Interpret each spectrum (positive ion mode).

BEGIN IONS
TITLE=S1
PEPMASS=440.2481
244.1314 100
230.1148 43
203.1037 19 C8H15N2O4+
227.1039 19
116.0709 18 C5H10NO2+
86.0985 18
211.1459 18
147.0753 16 C5H11N2O3+
183.1525 16
245.1378 16
315.1456 15
324.2286 14 C17H30N3O3+ loss of C3H4N2O3
169.1299 14
197.1384 11 C9H17N4O+
231.1213 10
293.0952 10
327.1907 10 C16H27N2O5+ loss of C4H7N3O
252.0385 10
216.1483 9 C13H18N3+
212.1381 9 C10H18N3O2+
215.1444 9 C15H19O+
246.0054 8
387.1850 8
335.1073 8
168.1333 8
170.1454 7
181.0939 7 C4H13N4O4+
336.0882 7
END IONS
Likely formula C20H33N5O6 ([M+H]+, ion C20H34N5O6+). This scan alone may not settle the call. RT = 44 s.
Possible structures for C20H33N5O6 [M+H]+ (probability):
CC(C)C(NC(=O)C1CCCN1)C(=O)N1CCCC1C(=O)NC(CCC(N)=O)C(=O)O (in silico) (19%)
none of these (81%)

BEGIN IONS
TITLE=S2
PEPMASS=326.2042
213.1228 100 C10H17N2O3+ loss of C6H11NO
190.0265 21
116.0709 19 C5H10NO2+
172.0403 14 C10H6NO2+ loss of C6H22N2O2
86.0966 13 C5H12N+
183.1497 13 C10H19N2O+ loss of C6H9NO3
180.0489 12
148.0202 11
135.0858 11
140.0724 9 C7H10NO2+ loss of C9H18N2O2
251.0296 9
307.1291 9
152.0488 9 C11H6N+ loss of C5H22N2O4
265.8973 9
186.1118 8 C9H16NO3+ loss of C7H12N2O
276.1598 8
165.1301 7
174.0359 7
224.0155 7
137.0114 7
162.0403 7
192.0277 7
273.0859 6
323.1964 6
141.1003 6
257.0541 6
70.0625 6
145.0572 6
END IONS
Best ion formula, uncertain: C16H28N3O4+. RT = 63 s.
Possible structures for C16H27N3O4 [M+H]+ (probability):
Ile-Pro-Pro, CCC(C)C(N)C(=O)N1CCCC1C(=O)N1CCCC1C(=O)O (38%)
Leu-Pro-Pro, CC(C)CC(N)C(=O)N1CCCC1C(=O)N1CCCC1C(=O)O (12%)
none of these (50%)

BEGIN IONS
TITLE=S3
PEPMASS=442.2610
230.1134 100 C9H16N3O4+
213.0878 19 C9H13N2O4+
86.0945 18
185.1650 14 C10H21N2O+
244.1293 12 C10H18N3O4+ loss of C10H18N2O2
70.0647 12 C4H8N+
147.0768 6 C5H11N2O3+
214.0865 5 C13H12NO2+
END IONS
Likely formula C20H35N5O6 ([M+H]+, ion C20H36N5O6+). RT = 102 s.
Possible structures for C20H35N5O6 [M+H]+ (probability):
CCC(C)C(N)C(=O)NC(C(=O)N1CCCC1C(=O)NC(CC(N)=O)C(=O)O)C(C)C (in silico) (10%)
CC(C)CC(N)C(=O)NC(C(=O)N1CCCC1C(=O)NC(CC(N)=O)C(=O)O)C(C)C (in silico) (5%)
none of these (85%)

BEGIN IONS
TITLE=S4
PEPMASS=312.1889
213.1219 100 C10H17N2O3+ loss of C5H9NO
214.1256 20
116.0711 12 C5H10NO2+ loss of C10H16N2O2
169.1318 11 C9H17N2O+ loss of C6H9NO3
310.1082 6
70.0596 5
72.0775 5
156.0680 5
197.1204 5
220.0741 5
230.1246 5
145.0652 4 C10H9O+ loss of C5H17N3O3
282.1133 4
179.1523 4 C11H19N2+ loss of C4H7NO4
END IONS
Likely Val-pro-pro, CC(C)C(N)C(=O)N1CCCC1C(=O)N1CCCC1C(=O)O or a close isomer (C15H25N3O4, [M+H]+). RT = 104 s.
Possible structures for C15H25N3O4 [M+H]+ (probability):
Val-pro-pro, CC(C)C(N)C(=O)N1CCCC1C(=O)N1CCCC1C(=O)O (77%)
none of these (23%)

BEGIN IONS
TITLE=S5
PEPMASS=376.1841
233.1260 100
136.0746 87 C8H10NO+
312.1960 36
230.1584 25
155.0787 24
229.1512 23
153.1073 22
70.0646 16 C4H8N+
181.0974 16 C9H13N2O2+ loss of C10H13NO3
279.1346 16 C14H19N2O4+ loss of C5H7NO
183.0638 16
294.1799 15 C15H24N3O3+ loss of C4H2O2
137.0839 15
234.1278 15
156.0840 14
220.1498 13
239.1361 13 C12H19N2O3+ loss of C7H7NO2
125.0774 12
217.0896 11
226.1421 11
352.1690 11
139.1087 11
206.0821 11 C11H12NO3+ loss of C8H14N2O2
209.7862 11
200.1141 10
86.0927 9
180.0834 9
251.1007 9 C12H15N2O4+ loss of C7H11NO
END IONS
Best ion formula, uncertain: C19H26N3O5+. This scan alone may not settle the call. RT = 113 s.
Possible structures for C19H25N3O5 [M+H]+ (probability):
Pro-Tyr-Pro, O=C(NC(Cc1ccc(O)cc1)C(=O)N1CCCC1C(=O)O)C1CCCN1 (24%)
none of these (76%)

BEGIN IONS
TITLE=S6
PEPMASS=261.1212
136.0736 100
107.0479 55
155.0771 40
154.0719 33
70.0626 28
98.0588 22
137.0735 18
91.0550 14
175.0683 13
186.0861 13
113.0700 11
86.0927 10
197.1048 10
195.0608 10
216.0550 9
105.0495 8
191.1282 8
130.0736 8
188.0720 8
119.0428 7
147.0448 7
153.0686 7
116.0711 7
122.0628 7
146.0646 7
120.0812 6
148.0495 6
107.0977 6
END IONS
Likely cyclo(tyrosyl-prolyl), O=C1NC(Cc2ccc(O)cc2)C(=O)N2CCCC12 or a close isomer (C14H16N2O3, [M+H]+). RT = 115 s

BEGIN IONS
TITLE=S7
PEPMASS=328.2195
229.1536 100 C11H21N2O3+ loss of C5H9NO
208.1098 31
70.0642 29 C4H8N+
213.1219 28 C10H17N2O3+ loss of C6H13NO
183.1481 27 C10H19N2O+ loss of C6H11NO3
215.1386 20 C10H19N2O3+ loss of C6H11NO
86.0937 16
276.1659 16
191.0310 12
322.1746 11
216.1437 10
209.0876 9
230.1587 8
83.0564 8
169.1322 8 C9H17N2O+ loss of C7H13NO3
110.0696 7 C5H8N3+
193.1248 7
321.1862 6
190.0338 6
234.0963 6
181.0971 6 C9H13N2O2+ loss of C7H17NO2
223.1580 5
116.0741 5
180.1175 5
68.0447 5
179.0754 5
246.1057 5
326.0680 5
END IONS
Best ion formula, uncertain: C16H30N3O4+. RT = 126 s.
Possible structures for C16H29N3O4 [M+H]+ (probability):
Diprotin B, CC(C)CC(NC(=O)C1CCCN1C(=O)C(N)C(C)C)C(=O)O (21%)
CCC(C)C(NC(=O)C1CCCN1C(=O)C(N)C(C)C)C(=O)O (12%)
Ile-Pro-Val, CCC(C)C(N)C(=O)N1CCCC1C(=O)NC(C(=O)O)C(C)C (5%)
none of these (62%)

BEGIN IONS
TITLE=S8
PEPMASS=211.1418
154.0734 100
211.1436 58 precursor
183.1441 37
138.1271 36 C9H16N+ loss of C2H3NO2
197.0732 31
70.0642 27 C4H8N+ loss of C7H11NO2
98.0582 26 C5H8NO+ loss of C6H11NO
179.0604 24
155.0826 21 C7H11N2O2+ loss of C4H8
110.0896 19
168.0646 18
153.0689 17
166.1284 16
196.0625 15
120.0810 13 C8H10N+ loss of C3H9NO2
169.0689 13
184.1604 11
86.0993 10
209.1217 10
112.0277 10
99.0616 9
139.1397 9
96.0399 9
97.0607 9
185.0698 9
156.0677 8
167.0564 8
105.0428 8 C6H5N2+ loss of C5H14O2
END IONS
Tentatively Cyclo(proline-leucine), CC(C)CC1NC(=O)C2CCCN2C1=O or a related isomer (C11H18N2O2, [M+H]+). RT = 133 s.
Possible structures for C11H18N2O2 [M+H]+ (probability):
Cyclo(proline-leucine), CC(C)CC1NC(=O)C2CCCN2C1=O (58%)
none of these (42%)

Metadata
Sample origin: Pseudomonas aeruginosa
MS platform: microTOF LC
Study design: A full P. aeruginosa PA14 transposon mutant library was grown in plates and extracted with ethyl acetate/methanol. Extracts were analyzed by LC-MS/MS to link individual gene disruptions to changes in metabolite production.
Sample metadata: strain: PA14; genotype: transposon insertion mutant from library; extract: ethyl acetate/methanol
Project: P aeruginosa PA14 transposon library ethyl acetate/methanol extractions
Tags: proteomics
Repository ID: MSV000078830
